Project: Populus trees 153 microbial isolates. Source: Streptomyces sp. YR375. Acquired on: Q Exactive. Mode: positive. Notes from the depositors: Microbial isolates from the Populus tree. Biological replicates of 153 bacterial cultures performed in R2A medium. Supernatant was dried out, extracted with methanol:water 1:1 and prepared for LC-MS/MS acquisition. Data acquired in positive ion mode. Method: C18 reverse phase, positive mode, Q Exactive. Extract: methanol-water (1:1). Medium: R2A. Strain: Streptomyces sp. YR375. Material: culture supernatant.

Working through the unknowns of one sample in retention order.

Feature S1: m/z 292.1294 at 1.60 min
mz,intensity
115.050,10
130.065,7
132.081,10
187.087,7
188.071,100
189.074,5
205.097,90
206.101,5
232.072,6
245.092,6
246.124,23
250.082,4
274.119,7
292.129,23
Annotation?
Precursor loses CH2O2 to 246.124. Peaks explained: 246.124 C13H16N3O2+, 205.097 C11H13N2O2+, 188.071 C11H10NO2+. [M+H]+ of C14H17N3O4; probably NC(CO)C(=O)NC(Cc1c[nH]c2ccccc12)C(=O)O or a near isomer. Class: Carboxylic acids and derivatives.
Ranked candidates for C14H17N3O4 [M+H]+: NC(CO)C(=O)NC(Cc1c[nH]c2ccccc12)C(=O)O (0.71); other (0.29)

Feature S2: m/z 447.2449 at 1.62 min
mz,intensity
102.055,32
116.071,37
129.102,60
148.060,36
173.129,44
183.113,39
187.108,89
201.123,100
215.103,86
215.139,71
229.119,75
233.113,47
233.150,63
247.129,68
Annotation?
By mass alone: 173.129 C8H17N2O2+, 116.071 C5H10NO2+, 102.055 C4H8NO2+. Ranked ion formulas (unconfirmed): C19H35N4O8+ (100% of fragment height).

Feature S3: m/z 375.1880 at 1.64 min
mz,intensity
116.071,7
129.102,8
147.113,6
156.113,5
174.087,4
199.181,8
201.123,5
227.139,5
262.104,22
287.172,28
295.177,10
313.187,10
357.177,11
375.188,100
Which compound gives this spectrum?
Precursor loses H2O to 357.177. Tentative composition C15H27N4O7+.
